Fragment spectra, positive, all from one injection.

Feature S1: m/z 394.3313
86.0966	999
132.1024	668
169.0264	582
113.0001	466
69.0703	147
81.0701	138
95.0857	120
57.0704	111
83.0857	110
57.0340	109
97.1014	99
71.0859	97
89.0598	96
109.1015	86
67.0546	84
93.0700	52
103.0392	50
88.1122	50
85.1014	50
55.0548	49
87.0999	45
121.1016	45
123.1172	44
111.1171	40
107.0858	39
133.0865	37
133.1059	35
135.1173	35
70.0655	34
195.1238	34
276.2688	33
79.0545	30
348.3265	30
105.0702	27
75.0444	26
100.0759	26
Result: Likely the lipid FA 18:2 amide of leucine (C24H43NO3, [M+H]+). Confidence 0.75. RT = 5.6 min.
Peak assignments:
- m/z 132.1024 C6H14NO2+
- m/z 123.1172 C9H15+
- m/z 111.1171 C8H15+
- m/z 109.1015 C8H13+
- m/z 103.0392 C4H7O3+
- m/z 97.1014 C7H13+
- m/z 95.0857 C7H11+
- m/z 93.0700 C7H9+
- m/z 88.1122 C5H14N+
- m/z 86.0966 C5H12N+
- m/z 85.1014 C6H13+
- m/z 83.0857 C6H11+
- m/z 81.0701 C6H9+
- m/z 71.0859 C5H11+
- m/z 69.0703 C5H9+
- m/z 67.0546 C5H7+
- m/z 57.0704 C4H9+
- m/z 57.0340 C3H5O+
- m/z 55.0548 C4H7+

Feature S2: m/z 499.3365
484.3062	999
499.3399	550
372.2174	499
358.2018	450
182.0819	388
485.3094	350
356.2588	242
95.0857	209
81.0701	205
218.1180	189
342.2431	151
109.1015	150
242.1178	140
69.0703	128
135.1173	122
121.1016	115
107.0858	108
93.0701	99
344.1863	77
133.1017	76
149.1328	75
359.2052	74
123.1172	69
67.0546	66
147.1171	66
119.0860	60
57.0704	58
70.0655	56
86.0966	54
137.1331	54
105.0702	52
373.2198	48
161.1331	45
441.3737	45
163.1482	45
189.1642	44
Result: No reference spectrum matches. Formula: undetermined. Small ions: 149.1328 C11H17+, 147.1171 C11H15+, 137.1331 C10H17+, 135.1173 C10H15+, 133.1017 C10H13+, 123.1172 C9H15+, 119.0860 C9H11+, 109.1015 C8H13+, 107.0858 C8H11+, 105.0702 C8H9+, 95.0857 C7H11+, 93.0701 C7H9+, 86.0966 C5H12N+, 81.0701 C6H9+, 70.0655 C4H8N+, 69.0703 C5H9+, 67.0546 C5H7+, 57.0704 C4H9+. RT = 5.7 min

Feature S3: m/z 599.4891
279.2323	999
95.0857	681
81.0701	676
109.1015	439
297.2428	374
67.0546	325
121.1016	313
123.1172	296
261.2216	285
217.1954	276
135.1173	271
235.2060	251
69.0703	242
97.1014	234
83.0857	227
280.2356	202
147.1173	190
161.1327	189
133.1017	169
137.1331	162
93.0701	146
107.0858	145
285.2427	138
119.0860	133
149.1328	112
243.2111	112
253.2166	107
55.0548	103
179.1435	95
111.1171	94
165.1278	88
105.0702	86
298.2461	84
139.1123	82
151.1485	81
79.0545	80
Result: Ion formula probably C35H67O7+. RT = 5.7 min.
Peak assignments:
- m/z 297.2428 C18H33O3+
- m/z 285.2427 C17H33O3+
- m/z 279.2323 C18H31O2+
- m/z 261.2216 C18H29O+
- m/z 253.2166 C16H29O2+
- m/z 243.2111 C18H27+
- m/z 235.2060 C16H27O+
- m/z 217.1954 C16H25+
- m/z 179.1435 C12H19O+
- m/z 165.1278 C11H17O+
- m/z 161.1327 C12H17+
- m/z 151.1485 C11H19+
- m/z 149.1328 C11H17+
- m/z 147.1173 C11H15+
- m/z 139.1123 C9H15O+
- m/z 137.1331 C10H17+
- m/z 135.1173 C10H15+
- m/z 133.1017 C10H13+
- m/z 123.1172 C9H15+
- m/z 119.0860 C9H11+
- m/z 111.1171 C8H15+
- m/z 109.1015 C8H13+
- m/z 107.0858 C8H11+
- m/z 105.0702 C8H9+
- m/z 97.1014 C7H13+
- m/z 95.0857 C7H11+
- m/z 93.0701 C7H9+
- m/z 83.0857 C6H11+
- m/z 81.0701 C6H9+
- m/z 79.0545 C6H7+
- m/z 69.0703 C5H9+
- m/z 67.0546 C5H7+
- m/z 55.0548 C4H7+

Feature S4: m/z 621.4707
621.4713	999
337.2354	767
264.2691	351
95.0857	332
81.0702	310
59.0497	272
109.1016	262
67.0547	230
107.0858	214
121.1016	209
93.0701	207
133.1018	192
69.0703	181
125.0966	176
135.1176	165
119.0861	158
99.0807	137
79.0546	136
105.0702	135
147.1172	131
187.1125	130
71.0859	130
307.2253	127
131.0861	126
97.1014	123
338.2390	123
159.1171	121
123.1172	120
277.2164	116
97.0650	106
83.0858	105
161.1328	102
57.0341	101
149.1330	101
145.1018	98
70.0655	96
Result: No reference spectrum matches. Formula: undetermined. Small ions: 161.1328 C12H17+, 159.1171 C12H15+, 149.1330 C11H17+, 147.1172 C11H15+, 145.1018 C11H13+, 135.1176 C10H15+, 133.1018 C10H13+, 131.0861 C10H11+, 125.0966 C8H13O+, 123.1172 C9H15+, 119.0861 C9H11+, 109.1016 C8H13+, 107.0858 C8H11+, 105.0702 C8H9+, 99.0807 C6H11O+, 97.1014 C7H13+, 97.0650 C6H9O+, 95.0857 C7H11+, 93.0701 C7H9+, 83.0858 C6H11+, 81.0702 C6H9+, 79.0546 C6H7+, 71.0859 C5H11+, 70.0655 C4H8N+, 69.0703 C5H9+, 67.0547 C5H7+, 59.0497 C3H7O+, 57.0341 C3H5O+. RT = 5.7 min

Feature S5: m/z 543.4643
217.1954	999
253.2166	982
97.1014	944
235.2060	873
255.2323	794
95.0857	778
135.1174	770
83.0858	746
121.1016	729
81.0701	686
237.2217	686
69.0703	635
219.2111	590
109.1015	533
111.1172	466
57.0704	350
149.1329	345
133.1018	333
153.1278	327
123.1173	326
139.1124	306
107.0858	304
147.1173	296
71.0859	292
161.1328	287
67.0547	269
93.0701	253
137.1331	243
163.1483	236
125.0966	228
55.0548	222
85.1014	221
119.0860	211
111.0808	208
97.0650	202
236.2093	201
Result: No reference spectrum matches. Candidate ion formulas, none certain: C32H63O6+ 0.47. Small ions: 163.1483 C12H19+, 161.1328 C12H17+, 153.1278 C10H17O+, 149.1329 C11H17+, 147.1173 C11H15+, 139.1124 C9H15O+, 137.1331 C10H17+, 135.1174 C10H15+, 133.1018 C10H13+, 125.0966 C8H13O+, 123.1173 C9H15+, 119.0860 C9H11+, 111.1172 C8H15+, 111.0808 C7H11O+, 109.1015 C8H13+, 107.0858 C8H11+, 97.1014 C7H13+, 97.0650 C6H9O+, 95.0857 C7H11+, 93.0701 C7H9+, 85.1014 C6H13+, 83.0858 C6H11+, 81.0701 C6H9+, 71.0859 C5H11+, 69.0703 C5H9+, 67.0547 C5H7+, 57.0704 C4H9+, 55.0548 C4H7+. RT = 5.7 min

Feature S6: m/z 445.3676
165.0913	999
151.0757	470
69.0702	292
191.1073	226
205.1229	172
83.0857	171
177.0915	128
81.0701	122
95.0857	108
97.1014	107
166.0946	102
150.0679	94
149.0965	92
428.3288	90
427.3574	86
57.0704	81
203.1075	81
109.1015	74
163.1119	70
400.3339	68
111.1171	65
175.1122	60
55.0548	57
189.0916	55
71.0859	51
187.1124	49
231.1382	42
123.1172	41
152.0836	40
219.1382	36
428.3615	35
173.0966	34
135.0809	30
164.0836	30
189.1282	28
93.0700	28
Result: Ion formula probably C29H49O3+. Class: Prenol lipids. This scan alone may not settle the call. Confidence 0.89. RT = 5.7 min.
Structure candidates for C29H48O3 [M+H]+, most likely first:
- Cc1c(C)c2c(c(C)c1O)CC(=O)C(C)(CCCC(C)CCCC(C)CCCC(C)C)O2: 0.08
- Cc1c(C)c2c(c(C)c1O)CCC(C)(CCCC(C)CCCC(C)CCCC1(C)CO1)O2 (in silico): 0.06
- Cc1c(C)c2c(c(C)c1O)CCC(C)(CCCC(C)CCCC(C)CCC1OC1(C)C)O2 (in silico): 0.03
- not listed: 0.83
Peak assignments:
- m/z 427.3574 C29H47O2+ (loss of H2O)
- m/z 231.1382 C15H19O2+
- m/z 205.1229 C13H17O2+
- m/z 203.1075 C13H15O2+
- m/z 191.1073 C12H15O2+
- m/z 189.0916 C12H13O2+
- m/z 187.1124 C13H15O+
- m/z 177.0915 C11H13O2+
- m/z 175.1122 C12H15O+
- m/z 165.0913 C10H13O2+
- m/z 163.1119 C11H15O+
- m/z 151.0757 C9H11O2+
- m/z 149.0965 C10H13O+
- m/z 123.1172 C9H15+
- m/z 111.1171 C8H15+
- m/z 109.1015 C8H13+
- m/z 97.1014 C7H13+
- m/z 95.0857 C7H11+
- m/z 83.0857 C6H11+
- m/z 81.0701 C6H9+
- m/z 71.0859 C5H11+
- m/z 69.0702 C5H9+
- m/z 57.0704 C4H9+
- m/z 55.0548 C4H7+

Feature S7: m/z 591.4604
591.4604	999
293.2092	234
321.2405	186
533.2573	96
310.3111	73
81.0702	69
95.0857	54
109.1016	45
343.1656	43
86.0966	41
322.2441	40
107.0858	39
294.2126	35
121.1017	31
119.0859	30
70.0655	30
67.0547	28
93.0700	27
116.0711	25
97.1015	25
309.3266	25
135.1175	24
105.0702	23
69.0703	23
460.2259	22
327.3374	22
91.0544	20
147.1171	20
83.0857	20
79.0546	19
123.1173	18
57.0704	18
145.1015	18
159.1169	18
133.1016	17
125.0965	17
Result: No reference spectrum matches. Formula: undetermined. Small ions: 159.1169 C12H15+, 147.1171 C11H15+, 145.1015 C11H13+, 135.1175 C10H15+, 133.1016 C10H13+, 125.0965 C8H13O+, 123.1173 C9H15+, 119.0859 C9H11+, 116.0711 C5H10NO2+, 109.1016 C8H13+, 107.0858 C8H11+, 105.0702 C8H9+, 97.1015 C7H13+, 95.0857 C7H11+, 93.0700 C7H9+, 91.0544 C7H7+, 86.0966 C5H12N+, 83.0857 C6H11+, 81.0702 C6H9+, 79.0546 C6H7+, 70.0655 C4H8N+, 69.0703 C5H9+, 67.0547 C5H7+, 57.0704 C4H9+. RT = 5.7 min

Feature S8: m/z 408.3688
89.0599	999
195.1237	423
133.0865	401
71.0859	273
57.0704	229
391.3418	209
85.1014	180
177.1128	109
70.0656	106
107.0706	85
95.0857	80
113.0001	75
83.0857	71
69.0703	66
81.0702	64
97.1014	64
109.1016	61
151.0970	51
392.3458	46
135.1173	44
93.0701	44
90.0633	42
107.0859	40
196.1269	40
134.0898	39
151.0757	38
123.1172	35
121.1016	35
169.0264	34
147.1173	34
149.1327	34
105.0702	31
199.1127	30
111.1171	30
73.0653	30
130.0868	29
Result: [M+NH4]+ of C22H46O5; a weak lead is 2-[2-[2-(2-tetradecoxyethoxy)ethoxy]ethoxy]ethanol, CCCCCCCCCCCCCCOCCOCCOCCOCCO or something close to it. Class: Organooxygen compounds. Confidence 0.67. RT = 5.7 min.
Structure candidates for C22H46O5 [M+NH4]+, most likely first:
- 2-[2-[2-(2-tetradecoxyethoxy)ethoxy]ethoxy]ethanol, CCCCCCCCCCCCCCOCCOCCOCCOCCO: 0.67
- not listed: 0.33
Peak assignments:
- m/z 391.3418 C22H47O5+ (loss of NH3)
- m/z 195.1237 C8H19O5+
- m/z 151.0970 C6H15O4+
- m/z 135.1173 C10H15+
- m/z 109.1016 C8H13+
- m/z 107.0859 C8H11+
- m/z 107.0706 C4H11O3+
- m/z 97.1014 C7H13+
- m/z 95.0857 C7H11+
- m/z 93.0701 C7H9+
- m/z 85.1014 C6H13+
- m/z 83.0857 C6H11+
- m/z 81.0702 C6H9+
- m/z 71.0859 C5H11+
- m/z 69.0703 C5H9+
- m/z 57.0704 C4H9+

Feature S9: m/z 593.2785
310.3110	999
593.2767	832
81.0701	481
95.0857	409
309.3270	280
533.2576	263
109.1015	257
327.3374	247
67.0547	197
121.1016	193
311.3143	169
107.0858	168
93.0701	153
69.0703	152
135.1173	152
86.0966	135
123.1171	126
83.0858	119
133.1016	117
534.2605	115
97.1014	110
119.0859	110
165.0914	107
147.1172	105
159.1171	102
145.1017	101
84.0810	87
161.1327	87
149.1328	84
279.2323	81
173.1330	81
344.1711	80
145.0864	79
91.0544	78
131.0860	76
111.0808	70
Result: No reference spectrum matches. Formula: undetermined. Neutral losses: C2H4O2 to 533.2576. Small ions: 173.1330 C13H17+, 161.1327 C12H17+, 159.1171 C12H15+, 149.1328 C11H17+, 147.1172 C11H15+, 145.1017 C11H13+, 145.0864 C7H13O3+, 135.1173 C10H15+, 133.1016 C10H13+, 131.0860 C10H11+, 123.1171 C9H15+, 119.0859 C9H11+, 111.0808 C7H11O+, 109.1015 C8H13+, 107.0858 C8H11+, 97.1014 C7H13+, 95.0857 C7H11+, 93.0701 C7H9+, 91.0544 C7H7+, 86.0966 C5H12N+, 84.0810 C5H10N+, 83.0858 C6H11+, 81.0701 C6H9+, 69.0703 C5H9+, 67.0547 C5H7+. RT = 5.7 min

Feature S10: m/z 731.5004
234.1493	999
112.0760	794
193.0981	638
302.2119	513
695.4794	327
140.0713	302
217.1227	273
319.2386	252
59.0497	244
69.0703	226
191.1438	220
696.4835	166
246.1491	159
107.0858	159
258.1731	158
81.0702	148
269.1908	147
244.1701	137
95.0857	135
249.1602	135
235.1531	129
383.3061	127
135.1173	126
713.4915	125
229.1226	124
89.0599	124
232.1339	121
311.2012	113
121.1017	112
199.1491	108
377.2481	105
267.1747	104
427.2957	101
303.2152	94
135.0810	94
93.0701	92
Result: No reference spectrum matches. Candidate ion formulas, none certain: C45H67N2O6+ 0.54. The first would be C45H66N2O6 as [M+H]+. If C45H67N2O6+: peaks explained: 713.4915 C45H65N2O5+, 695.4794 C45H63N2O4+, 427.2957 C26H39N2O3+, 383.3061 C25H39N2O+, 377.2481 C26H33O2+, 319.2386 C19H31N2O2+, 311.2012 C21H27O2+, 302.2119 C19H28NO2+, 269.1908 C19H25O+, 267.1747 C19H23O+, 249.1602 C14H21N2O2+, 246.1491 C15H20NO2+, 244.1701 C16H22NO+, 234.1493 C14H20NO2+, 232.1339 C14H18NO2+, 229.1226 C15H17O2+, 217.1227 C14H17O2+, 199.1491 C15H19+, 193.0981 C10H13N2O2+, 191.1438 C13H19O+, 140.0713 C7H10NO2+, 135.1173 C10H15+, 135.0810 C9H11O+, 112.0760 C6H10NO+, 107.0858 C8H11+, 95.0857 C7H11+, 93.0701 C7H9+, 81.0702 C6H9+, 69.0703 C5H9+, 59.0497 C3H7O+. Neutral losses: H2O to 713.4915, 2 H2O to 695.4794. RT = 5.7 min

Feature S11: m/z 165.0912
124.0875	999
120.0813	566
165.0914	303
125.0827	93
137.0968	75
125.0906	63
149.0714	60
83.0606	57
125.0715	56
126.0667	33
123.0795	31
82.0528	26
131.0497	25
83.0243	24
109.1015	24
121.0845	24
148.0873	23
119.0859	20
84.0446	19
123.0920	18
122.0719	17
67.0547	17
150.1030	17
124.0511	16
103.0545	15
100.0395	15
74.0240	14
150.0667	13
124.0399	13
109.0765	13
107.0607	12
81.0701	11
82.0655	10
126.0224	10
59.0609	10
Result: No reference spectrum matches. Formula: undetermined. Small ions: 137.0968 C9H13O+, 125.0715 C6H9N2O+, 124.0875 C6H10N3+, 120.0813 C8H10N+. RT = 5.7 min

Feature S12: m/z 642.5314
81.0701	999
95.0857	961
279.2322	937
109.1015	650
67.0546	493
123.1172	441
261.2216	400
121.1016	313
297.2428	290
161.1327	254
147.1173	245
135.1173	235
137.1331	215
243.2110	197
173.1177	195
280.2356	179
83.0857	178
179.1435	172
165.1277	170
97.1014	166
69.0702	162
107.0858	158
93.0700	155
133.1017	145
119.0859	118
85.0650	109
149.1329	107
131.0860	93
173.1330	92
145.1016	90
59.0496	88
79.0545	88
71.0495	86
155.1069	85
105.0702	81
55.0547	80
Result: Ion formula probably C37H72NO7+. Confidence 0.52. RT = 5.7 min.
Peak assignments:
- m/z 297.2428 C18H33O3+
- m/z 279.2322 C18H31O2+
- m/z 261.2216 C18H29O+
- m/z 243.2110 C18H27+
- m/z 179.1435 C12H19O+
- m/z 173.1330 C13H17+
- m/z 173.1177 C9H17O3+
- m/z 165.1277 C11H17O+
- m/z 161.1327 C12H17+
- m/z 155.1069 C9H15O2+
- m/z 149.1329 C11H17+
- m/z 147.1173 C11H15+
- m/z 145.1016 C11H13+
- m/z 137.1331 C10H17+
- m/z 135.1173 C10H15+
- m/z 133.1017 C10H13+
- m/z 131.0860 C10H11+
- m/z 123.1172 C9H15+
- m/z 119.0859 C9H11+
- m/z 109.1015 C8H13+
- m/z 107.0858 C8H11+
- m/z 105.0702 C8H9+
- m/z 97.1014 C7H13+
- m/z 95.0857 C7H11+
- m/z 93.0700 C7H9+
- m/z 85.0650 C5H9O+
- m/z 83.0857 C6H11+
- m/z 81.0701 C6H9+
- m/z 79.0545 C6H7+
- m/z 71.0495 C4H7O+
- m/z 69.0702 C5H9+
- m/z 67.0546 C5H7+
- m/z 59.0496 C3H7O+
- m/z 55.0547 C4H7+

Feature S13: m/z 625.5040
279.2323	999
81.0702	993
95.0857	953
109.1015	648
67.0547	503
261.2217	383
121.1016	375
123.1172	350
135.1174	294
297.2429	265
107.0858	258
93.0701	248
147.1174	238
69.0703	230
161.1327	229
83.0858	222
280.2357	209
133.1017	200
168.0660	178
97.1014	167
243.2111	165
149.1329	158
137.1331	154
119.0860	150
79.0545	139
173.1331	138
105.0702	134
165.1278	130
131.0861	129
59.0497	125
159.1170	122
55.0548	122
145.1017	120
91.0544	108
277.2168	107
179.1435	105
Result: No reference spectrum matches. Candidate ion formulas, none certain: C37H69O7+ 0.87. The first would be C37H68O7 as [M+H]+. If C37H69O7+: fragments: 297.2429 C18H33O3+, 279.2323 C18H31O2+, 277.2168 C18H29O2+, 261.2217 C18H29O+, 243.2111 C18H27+, 179.1435 C12H19O+, 173.1331 C13H17+, 165.1278 C11H17O+, 161.1327 C12H17+, 159.1170 C12H15+, 149.1329 C11H17+, 147.1174 C11H15+, 145.1017 C11H13+, 137.1331 C10H17+, 135.1174 C10H15+, 133.1017 C10H13+, 131.0861 C10H11+, 123.1172 C9H15+, 119.0860 C9H11+, 109.1015 C8H13+, 107.0858 C8H11+, 105.0702 C8H9+, 97.1014 C7H13+, 95.0857 C7H11+, 93.0701 C7H9+, 91.0544 C7H7+, 83.0858 C6H11+, 81.0702 C6H9+, 79.0545 C6H7+, 69.0703 C5H9+, 67.0547 C5H7+, 59.0497 C3H7O+, 55.0548 C4H7+. RT = 5.8 min

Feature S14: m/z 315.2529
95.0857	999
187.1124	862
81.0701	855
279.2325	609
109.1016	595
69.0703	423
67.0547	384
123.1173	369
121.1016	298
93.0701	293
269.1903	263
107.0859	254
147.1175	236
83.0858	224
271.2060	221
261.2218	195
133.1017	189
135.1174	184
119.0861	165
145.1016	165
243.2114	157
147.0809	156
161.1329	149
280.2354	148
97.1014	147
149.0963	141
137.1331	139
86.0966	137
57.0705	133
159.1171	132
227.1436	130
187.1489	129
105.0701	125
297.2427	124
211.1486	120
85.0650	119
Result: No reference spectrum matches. Formula: undetermined. Neutral losses: H2O to 297.2427, 2 H2O to 279.2325, 3 H2O to 261.2218. Small ions: 137.1331 C10H17+, 123.1173 C9H15+, 109.1016 C8H13+, 107.0859 C8H11+, 105.0701 C8H9+, 97.1014 C7H13+, 95.0857 C7H11+, 93.0701 C7H9+, 86.0966 C5H12N+, 85.0650 C5H9O+, 83.0858 C6H11+, 81.0701 C6H9+, 69.0703 C5H9+, 67.0547 C5H7+, 57.0705 C4H9+. RT = 5.8 min

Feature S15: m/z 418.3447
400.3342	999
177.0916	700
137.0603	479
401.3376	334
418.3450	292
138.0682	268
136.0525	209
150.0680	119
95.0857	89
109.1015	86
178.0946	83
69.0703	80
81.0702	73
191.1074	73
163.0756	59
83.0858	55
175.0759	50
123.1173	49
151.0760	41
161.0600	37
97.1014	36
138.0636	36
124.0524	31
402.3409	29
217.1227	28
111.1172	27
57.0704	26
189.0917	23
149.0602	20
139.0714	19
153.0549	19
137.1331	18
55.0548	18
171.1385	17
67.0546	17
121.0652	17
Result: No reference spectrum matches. Candidate ion formulas, none certain: C24H49ClNO2+ 0.18; C25H44N3O2+ 0.09. Neutral losses: H2O to 400.3342. Small ions: 137.0603 C8H9O2+, 109.1015 C8H13+, 95.0857 C7H11+, 83.0858 C6H11+, 81.0702 C6H9+, 69.0703 C5H9+. RT = 5.8 min

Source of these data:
Organism or sample type: Mus musculus
Acquired on: Q-Exactive
Genotype: Apoe knockout
Material: feces
Study: ApoEKO IHC mousegut
